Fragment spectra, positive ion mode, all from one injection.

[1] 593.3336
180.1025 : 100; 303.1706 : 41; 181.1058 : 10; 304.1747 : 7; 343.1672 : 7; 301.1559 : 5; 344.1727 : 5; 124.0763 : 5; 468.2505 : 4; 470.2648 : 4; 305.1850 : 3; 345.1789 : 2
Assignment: [M+H]+ of C33H44N4O6; best candidate, uncertain: Urobilinogen, CCC1=C(C)C(Cc2[nH]c(Cc3[nH]c(CC4NC(=O)C(C)=C4CC)c(C)c3CCC(=O)O)c(CCC(=O)O)c2C)NC1=O. Observed at 5.4 min.
Peaks:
  468.2505 C26H34N3O5+
  343.1672 C19H23N2O4+
  303.1706 C17H23N2O3+
  301.1559 C17H21N2O3+
  180.1025 C10H14NO2+
  124.0763 C7H10NO+
Candidates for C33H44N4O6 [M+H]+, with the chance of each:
  Urobilinogen, CCC1=C(C)C(Cc2[nH]c(Cc3[nH]c(CC4NC(=O)C(C)=C4CC)c(C)c3CCC(=O)O)c(CCC(=O)O)c2C)NC1=O: 0.65
  CCC1=C(C)C(Cc2[nH]c(Cc3[nH]c(CC4NC(=O)C(CC)=C4C)c(C)c3CCC(=O)O)c(CCC(=O)O)c2C)NC1=O: 0.06
  other: 0.29

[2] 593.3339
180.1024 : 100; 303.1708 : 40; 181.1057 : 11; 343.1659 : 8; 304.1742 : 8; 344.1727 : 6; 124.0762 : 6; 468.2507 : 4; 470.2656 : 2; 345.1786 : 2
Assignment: [M+H]+ of C33H44N4O6; best candidate, uncertain: Urobilinogen, CCC1=C(C)C(Cc2[nH]c(Cc3[nH]c(CC4NC(=O)C(C)=C4CC)c(C)c3CCC(=O)O)c(CCC(=O)O)c2C)NC1=O. Class: Tetrapyrroles and derivatives. Observed at 5.5 min.
Peaks:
  468.2507 C26H34N3O5+
  343.1659 C19H23N2O4+
  303.1708 C17H23N2O3+
  180.1024 C10H14NO2+
  124.0762 C7H10NO+
Candidates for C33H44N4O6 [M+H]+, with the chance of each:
  Urobilinogen, CCC1=C(C)C(Cc2[nH]c(Cc3[nH]c(CC4NC(=O)C(C)=C4CC)c(C)c3CCC(=O)O)c(CCC(=O)O)c2C)NC1=O: 0.65
  CCC1=C(C)C(Cc2[nH]c(Cc3[nH]c(CC4NC(=O)C(CC)=C4C)c(C)c3CCC(=O)O)c(CCC(=O)O)c2C)NC1=O: 0.06
  other: 0.29

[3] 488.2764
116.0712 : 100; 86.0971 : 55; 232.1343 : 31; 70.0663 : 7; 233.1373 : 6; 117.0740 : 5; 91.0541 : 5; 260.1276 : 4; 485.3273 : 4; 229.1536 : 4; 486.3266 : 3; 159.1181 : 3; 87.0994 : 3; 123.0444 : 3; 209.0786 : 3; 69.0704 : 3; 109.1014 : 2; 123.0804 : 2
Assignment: Ion C26H38N3O6+, likely [M+H]+ of C26H37N3O6; structure open. Observed at 5.6 min.
Peaks:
  232.1343 C14H18NO2+
  116.0712 C5H10NO2+
  91.0541 C7H7+
  86.0971 C5H12N+
  70.0663 C4H8N+

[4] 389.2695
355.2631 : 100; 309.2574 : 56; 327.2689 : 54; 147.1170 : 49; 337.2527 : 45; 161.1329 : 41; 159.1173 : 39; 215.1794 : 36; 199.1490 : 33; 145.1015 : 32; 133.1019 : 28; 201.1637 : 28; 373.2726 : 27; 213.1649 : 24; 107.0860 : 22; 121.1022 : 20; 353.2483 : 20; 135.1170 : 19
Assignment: Ion formula C24H37O4+; adduct and structure open. Class: Steroids and steroid derivatives. Observed at 5.6 min.
Peaks:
  353.2483 C24H33O2+ loss of 2 H2O
  327.2689 C23H35O+ loss of CH2O3
  215.1794 C16H23+
  213.1649 C16H21+
  201.1637 C15H21+
  199.1490 C15H19+
  161.1329 C12H17+
  159.1173 C12H15+
  147.1170 C11H15+
  145.1015 C11H13+
  135.1170 C10H15+
  133.1019 C10H13+
  121.1022 C9H13+
  107.0860 C8H11+
Candidates, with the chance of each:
  3,12-Diketocholanic acid, CC(CCC(=O)O)C1CCC2C3CCC4CC(=O)CCC4(C)C3CC(=O)C12C as [M+H]+: 0.06
  3-alpha-7-beta-12-keto, CC(CCC(=O)O)C1CCC2C3C(O)CC4CC(O)CCC4(C)C3CC(=O)C12C as [M+H-H2O]+: 0.05
  other: 0.89

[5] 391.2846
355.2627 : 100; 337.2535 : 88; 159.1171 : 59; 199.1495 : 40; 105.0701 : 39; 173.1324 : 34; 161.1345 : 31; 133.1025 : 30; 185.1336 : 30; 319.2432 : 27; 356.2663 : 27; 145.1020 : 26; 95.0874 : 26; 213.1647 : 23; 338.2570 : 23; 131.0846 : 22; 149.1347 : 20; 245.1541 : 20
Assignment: Ion C24H39O4+, likely [M+H]+ of C24H38O4; structure open. Class: Steroids and steroid derivatives. Observed at 5.7 min.
Peaks:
  337.2535 C24H33O+ loss of 3 H2O
  319.2432 C24H31+ loss of H8O4
  245.1541 C16H21O2+
  213.1647 C16H21+
  199.1495 C15H19+
  185.1336 C14H17+
  173.1324 C13H17+
  159.1171 C12H15+
  145.1020 C11H13+
  133.1025 C10H13+
  105.0701 C8H9+
Candidates, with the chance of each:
  CC(CCC(=O)O)C1CCC2C3CC(=O)C4CC(O)CCC4(C)C3CCC12C as [M+H]+: 0.16
  3beta,7beta-Dihydroxychol-5-en-24-oic Acid, CC(CCC(=O)O)C1CCC2C3C(O)C=C4CC(O)CCC4(C)C3CCC12C as [M+H]+: 0.06
  Muricholic acid, CC(CCC(=O)O)C1CCC2C3C(O)C(O)C4CC(O)CCC4(C)C3CCC12C as [M+H-H2O]+: 0.04
  12alpha-hydroxy-3-oxo-5beta-cholan-24-oate, CC(CCC(=O)O)C1CCC2C3CCC4CC(=O)CCC4(C)C3CC(O)C12C as [M+H]+: 0.04
  other: 0.70

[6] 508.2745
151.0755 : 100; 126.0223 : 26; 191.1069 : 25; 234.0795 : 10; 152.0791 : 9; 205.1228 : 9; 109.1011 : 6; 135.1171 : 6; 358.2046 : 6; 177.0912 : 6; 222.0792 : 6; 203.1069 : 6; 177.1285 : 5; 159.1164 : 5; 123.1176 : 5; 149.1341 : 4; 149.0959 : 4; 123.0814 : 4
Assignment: Ion C27H42NO6S+, likely [M+H]+ of C27H41NO6S; structure open. Class: Prenol lipids. Observed at 5.8 min.
Peaks:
  234.0795 C9H16NO4S+
  205.1228 C13H17O2+
  203.1069 C13H15O2+
  191.1069 C12H15O2+
  177.1285 C12H17O+
  177.0912 C11H13O2+
  151.0755 C9H11O2+
  149.1341 C11H17+
  149.0959 C10H13O+
  135.1171 C10H15+
  126.0223 C2H8NO3S+
  123.1176 C9H15+
  109.1011 C8H13+
Candidates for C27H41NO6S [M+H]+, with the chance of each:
  CC(=CCCC1(C)CCc2cc(O)c(C)c(C)c2O1)CCC=C(C)CCC(=O)NCCS(=O)(=O)O (in silico): 0.21
  other: 0.79

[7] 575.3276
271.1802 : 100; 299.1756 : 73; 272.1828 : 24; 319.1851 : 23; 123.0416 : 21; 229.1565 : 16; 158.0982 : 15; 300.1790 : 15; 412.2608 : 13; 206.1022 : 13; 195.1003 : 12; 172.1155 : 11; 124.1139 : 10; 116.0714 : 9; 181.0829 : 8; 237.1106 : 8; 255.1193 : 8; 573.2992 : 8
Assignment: By mass alone: 116.0714 C5H10NO2+. No confident formula. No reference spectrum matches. Observed at 5.8 min.

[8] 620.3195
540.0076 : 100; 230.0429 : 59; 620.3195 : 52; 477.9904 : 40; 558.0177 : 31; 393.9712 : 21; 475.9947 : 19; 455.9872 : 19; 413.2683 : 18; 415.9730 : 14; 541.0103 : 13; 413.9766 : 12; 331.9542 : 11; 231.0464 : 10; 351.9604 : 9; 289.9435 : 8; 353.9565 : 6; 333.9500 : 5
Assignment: Best ion formula, uncertain: C34H47NNaO8+. This ion alone may not settle the call. Much of the strong signal is not assigned to this ion. Observed at 5.9 min.

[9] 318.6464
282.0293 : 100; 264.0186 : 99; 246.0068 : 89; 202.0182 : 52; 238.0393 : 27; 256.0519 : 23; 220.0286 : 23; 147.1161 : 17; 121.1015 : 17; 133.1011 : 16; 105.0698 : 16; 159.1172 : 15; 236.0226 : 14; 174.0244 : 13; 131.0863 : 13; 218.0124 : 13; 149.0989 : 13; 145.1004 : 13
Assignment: By mass alone: 105.0698 C8H9+. No confident formula. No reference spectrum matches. Observed at 5.9 min.

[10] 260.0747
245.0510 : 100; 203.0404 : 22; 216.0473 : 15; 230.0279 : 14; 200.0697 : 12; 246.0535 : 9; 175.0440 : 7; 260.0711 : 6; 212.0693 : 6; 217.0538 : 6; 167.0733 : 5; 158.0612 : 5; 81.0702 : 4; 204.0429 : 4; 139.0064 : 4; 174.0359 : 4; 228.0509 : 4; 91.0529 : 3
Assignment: Best ion formula, uncertain: C14H14NO2S+. This scan alone may not settle the call. Observed at 6.0 min.
Peaks:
  245.0510 C13H11NO2S+•
  230.0279 C12H8NO2S+ loss of C2H6
  203.0404 C11H9NOS+•
  158.0612 C10H8NO+
  81.0702 C6H9+

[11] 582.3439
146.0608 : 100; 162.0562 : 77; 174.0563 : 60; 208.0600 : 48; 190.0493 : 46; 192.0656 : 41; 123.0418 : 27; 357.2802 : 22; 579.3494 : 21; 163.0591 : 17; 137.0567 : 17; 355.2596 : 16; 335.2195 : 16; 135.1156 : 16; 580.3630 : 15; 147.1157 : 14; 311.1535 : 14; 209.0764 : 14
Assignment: No confident formula. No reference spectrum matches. Observed at 6.0 min.

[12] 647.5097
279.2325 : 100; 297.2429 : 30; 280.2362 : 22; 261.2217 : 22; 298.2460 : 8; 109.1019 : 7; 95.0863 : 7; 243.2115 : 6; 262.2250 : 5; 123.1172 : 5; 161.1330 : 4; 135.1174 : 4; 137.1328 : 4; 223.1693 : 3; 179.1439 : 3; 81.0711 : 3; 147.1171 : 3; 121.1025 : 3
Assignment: Best ion formula, uncertain: C36H71O9+. Observed at 6.1 min.
Peaks:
  297.2429 C18H33O3+
  279.2325 C18H31O2+
  261.2217 C18H29O+
  243.2115 C18H27+
  161.1330 C12H17+
  137.1328 C10H17+
  135.1174 C10H15+
  123.1172 C9H15+
  109.1019 C8H13+
  95.0863 C7H11+

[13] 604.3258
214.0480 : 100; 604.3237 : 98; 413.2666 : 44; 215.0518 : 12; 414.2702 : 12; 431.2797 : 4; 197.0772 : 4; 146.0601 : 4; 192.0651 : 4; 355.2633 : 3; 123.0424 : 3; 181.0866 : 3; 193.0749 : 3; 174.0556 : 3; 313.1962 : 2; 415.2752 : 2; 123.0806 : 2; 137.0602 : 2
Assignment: Best ion formula, uncertain: C34H47NNaO7+. Observed at 6.2 min.
Peaks:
  604.3237 C34H47NNaO7+ precursor
  413.2666 C24H38NaO4+
  214.0480 C10H9NNaO3+
Candidates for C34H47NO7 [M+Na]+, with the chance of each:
  CC(CCC(=O)O)C1CCC2C3C(O)CC4CC(OC(=O)CC5C(=O)Nc6ccccc65)CCC4(C)C3CC(O)C12C (in silico): 0.23
  other: 0.77

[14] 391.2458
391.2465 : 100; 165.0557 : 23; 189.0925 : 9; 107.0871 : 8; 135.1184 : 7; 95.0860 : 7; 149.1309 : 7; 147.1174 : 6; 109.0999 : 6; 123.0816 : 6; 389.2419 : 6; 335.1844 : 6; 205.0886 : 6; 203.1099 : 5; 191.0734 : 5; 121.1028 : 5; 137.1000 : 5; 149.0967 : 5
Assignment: Best ion formula, uncertain: C21H36NaO5+. Observed at 6.4 min.
Peaks:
  335.1844 C17H28NaO5+ loss of C4H8
  189.0925 C12H13O2+
  165.0557 C9H9O3+
  149.0967 C10H13O+
  147.1174 C11H15+
  135.1184 C10H15+
  123.0816 C8H11O+
  95.0860 C7H11+

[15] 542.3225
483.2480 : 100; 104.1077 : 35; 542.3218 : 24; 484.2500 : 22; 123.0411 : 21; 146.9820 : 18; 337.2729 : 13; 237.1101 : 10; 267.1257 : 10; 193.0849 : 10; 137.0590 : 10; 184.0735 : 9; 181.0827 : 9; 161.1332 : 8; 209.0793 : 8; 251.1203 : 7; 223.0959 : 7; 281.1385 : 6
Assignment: Ion formula C26H50NNaO7P+; adduct and structure open. Observed at 6.5 min.

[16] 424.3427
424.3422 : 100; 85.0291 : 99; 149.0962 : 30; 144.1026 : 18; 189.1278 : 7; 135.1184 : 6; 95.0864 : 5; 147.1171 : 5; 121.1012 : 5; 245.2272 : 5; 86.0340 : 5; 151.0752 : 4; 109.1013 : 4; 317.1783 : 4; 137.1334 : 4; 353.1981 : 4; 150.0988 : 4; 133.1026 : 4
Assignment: Ion formula C25H46NO4+; adduct and structure open. Class: Fatty Acyls. This scan alone may not settle the call. Observed at 6.6 min.
Peaks:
  424.3422 C25H46NO4+ precursor
  245.2272 C18H29+
  189.1278 C13H17O+
  151.0752 C9H11O2+
  149.0962 C10H13O+
  147.1171 C11H15+
  144.1026 C7H14NO2+
  121.1012 C9H13+
  109.1013 C8H13+
  95.0864 C7H11+
  85.0291 C4H5O2+

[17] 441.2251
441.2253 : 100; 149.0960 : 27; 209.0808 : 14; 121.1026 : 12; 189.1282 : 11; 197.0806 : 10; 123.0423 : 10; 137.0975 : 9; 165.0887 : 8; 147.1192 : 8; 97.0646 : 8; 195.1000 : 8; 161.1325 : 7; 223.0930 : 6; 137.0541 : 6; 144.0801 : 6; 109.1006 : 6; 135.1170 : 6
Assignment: Best ion formula, uncertain: C24H34NaO6+. Observed at 6.9 min.
Peaks:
  441.2253 C24H34NaO6+ precursor
  209.0808 C11H13O4+
  195.1000 C9H16NaO3+
  189.1282 C13H17O+
  165.0887 C8H14NaO2+
  161.1325 C12H17+
  149.0960 C10H13O+
  137.0975 C9H13O+
  135.1170 C10H15+
  123.0423 C5H8NaO2+
  121.1026 C9H13+
  109.1006 C8H13+
  97.0646 C6H9O+

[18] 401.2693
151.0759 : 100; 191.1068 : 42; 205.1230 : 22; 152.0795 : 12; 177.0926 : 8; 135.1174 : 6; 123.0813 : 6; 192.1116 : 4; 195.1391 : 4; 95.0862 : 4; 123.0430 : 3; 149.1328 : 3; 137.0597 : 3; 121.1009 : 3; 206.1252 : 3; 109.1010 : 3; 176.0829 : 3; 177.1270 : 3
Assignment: [M+H]+ of C25H36O4; best candidate, uncertain: 11'-carboxy-gamma-tocotrienol, CC(=CCCC1(C)CCc2cc(O)c(C)c(C)c2O1)CCC=C(C)CCC(=O)O. Class: Prenol lipids. Observed at 7.1 min.
Peaks:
  205.1230 C13H17O2+
  191.1068 C12H15O2+
  177.0926 C11H13O2+
  151.0759 C9H11O2+
  135.1174 C10H15+
  123.0813 C8H11O+
Candidates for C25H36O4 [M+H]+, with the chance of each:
  11'-carboxy-gamma-tocotrienol, CC(=CCCC1(C)CCc2cc(O)c(C)c(C)c2O1)CCC=C(C)CCC(=O)O: 0.57
  other: 0.43

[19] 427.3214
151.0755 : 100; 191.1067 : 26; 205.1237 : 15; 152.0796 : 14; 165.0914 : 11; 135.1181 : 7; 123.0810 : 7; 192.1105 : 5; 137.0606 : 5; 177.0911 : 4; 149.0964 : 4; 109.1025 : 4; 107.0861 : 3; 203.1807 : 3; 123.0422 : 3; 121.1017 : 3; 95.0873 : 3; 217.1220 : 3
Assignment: Best ion formula, uncertain: C28H43O3+. Class: Prenol lipids. Observed at 7.2 min.
Peaks:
  205.1237 C13H17O2+
  191.1067 C12H15O2+
  165.0914 C10H13O2+
  151.0755 C9H11O2+
  137.0606 C8H9O2+
  135.1181 C10H15+
  123.0810 C8H11O+
Candidates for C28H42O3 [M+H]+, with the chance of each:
  13'-Hydroxy-gamma-tocotrienol, CC(=CCCC(C)=CCCC(C)=CCCC1(C)CCc2cc(O)c(C)c(C)c2O1)CO: 0.30
  other: 0.70

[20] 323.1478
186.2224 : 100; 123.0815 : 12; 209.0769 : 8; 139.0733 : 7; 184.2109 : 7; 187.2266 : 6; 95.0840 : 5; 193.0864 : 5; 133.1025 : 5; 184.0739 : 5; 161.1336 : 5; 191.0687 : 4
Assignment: Best ion formula, uncertain: C15H24NaO6+. The call may need more than this one scan. Much of the strong signal is not assigned to this ion. Observed at 7.3 min.

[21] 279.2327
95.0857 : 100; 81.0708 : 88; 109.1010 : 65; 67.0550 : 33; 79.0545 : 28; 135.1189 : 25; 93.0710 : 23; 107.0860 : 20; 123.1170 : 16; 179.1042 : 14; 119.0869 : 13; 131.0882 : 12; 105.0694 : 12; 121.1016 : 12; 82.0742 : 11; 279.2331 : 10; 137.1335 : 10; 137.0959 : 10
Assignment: Probably FA 18:3, C18H30O2, as [M+H]+. Observed at 7.7 min.
Peaks:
  279.2331 C18H31O2+ precursor
  137.1335 C10H17+
  137.0959 C9H13O+
  123.1170 C9H15+
  121.1016 C9H13+
  119.0869 C9H11+
  109.1010 C8H13+
  107.0860 C8H11+
  105.0694 C8H9+
  95.0857 C7H11+
  93.0710 C7H9+
  81.0708 C6H9+
  79.0545 C6H7+
  67.0550 C5H7+

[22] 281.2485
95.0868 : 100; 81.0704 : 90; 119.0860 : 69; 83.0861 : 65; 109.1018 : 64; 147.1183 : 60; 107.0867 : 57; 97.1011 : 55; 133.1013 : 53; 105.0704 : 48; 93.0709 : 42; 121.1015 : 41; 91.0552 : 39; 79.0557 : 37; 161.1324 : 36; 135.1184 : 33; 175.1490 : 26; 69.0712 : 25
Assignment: Tentatively the lipid FA 16:2 ethyl ester (C18H32O2, [M+H]+). Observed at 8.0 min.
Peaks:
  147.1183 C11H15+
  135.1184 C10H15+
  133.1013 C10H13+
  121.1015 C9H13+
  119.0860 C9H11+
  109.1018 C8H13+
  107.0867 C8H11+
  105.0704 C8H9+
  97.1011 C7H13+
  95.0868 C7H11+
  93.0709 C7H9+
  91.0552 C7H7+
  83.0861 C6H11+
  81.0704 C6H9+

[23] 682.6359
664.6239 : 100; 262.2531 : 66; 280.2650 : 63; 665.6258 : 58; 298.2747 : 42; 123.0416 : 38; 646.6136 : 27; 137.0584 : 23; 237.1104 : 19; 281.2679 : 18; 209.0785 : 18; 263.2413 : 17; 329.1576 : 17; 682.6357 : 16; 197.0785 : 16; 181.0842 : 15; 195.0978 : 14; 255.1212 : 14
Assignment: Ion formula C42H84NO5+; adduct and structure open. Observed at 9.4 min.

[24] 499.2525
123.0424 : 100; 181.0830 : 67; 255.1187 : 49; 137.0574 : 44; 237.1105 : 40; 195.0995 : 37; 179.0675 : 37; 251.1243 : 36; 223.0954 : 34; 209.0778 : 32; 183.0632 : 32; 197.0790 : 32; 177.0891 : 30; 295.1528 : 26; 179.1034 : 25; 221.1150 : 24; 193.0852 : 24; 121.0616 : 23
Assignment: No confident formula. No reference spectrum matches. Observed at 9.8 min.

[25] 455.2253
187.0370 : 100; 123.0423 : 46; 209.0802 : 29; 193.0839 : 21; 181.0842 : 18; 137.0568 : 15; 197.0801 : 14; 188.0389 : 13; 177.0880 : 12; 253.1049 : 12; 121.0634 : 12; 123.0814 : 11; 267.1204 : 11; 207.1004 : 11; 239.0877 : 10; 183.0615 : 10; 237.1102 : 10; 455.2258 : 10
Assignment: Ion C21H36NaO9+, likely [M+Na]+ of C21H36O9; structure open. Observed at 9.9 min.
Peaks:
  455.2258 C21H36NaO9+ precursor
  267.1204 C12H20NaO5+
  253.1049 C11H18NaO5+
  237.1102 C11H18NaO4+
  209.0802 C9H14NaO4+
  207.1004 C10H16NaO3+
  197.0801 C8H14NaO4+
  193.0839 C9H14NaO3+
  181.0842 C8H14NaO3+
  123.0814 C8H11O+
  123.0423 C5H8NaO2+
  121.0634 C6H10NaO+

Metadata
Organism or sample type: Mus musculus
Mass spectrometer: maXis
Preparation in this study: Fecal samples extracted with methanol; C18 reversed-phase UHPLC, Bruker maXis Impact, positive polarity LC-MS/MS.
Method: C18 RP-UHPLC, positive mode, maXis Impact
Material: feces
Extract: methanol
Dataset: SEED Mouse Fecal
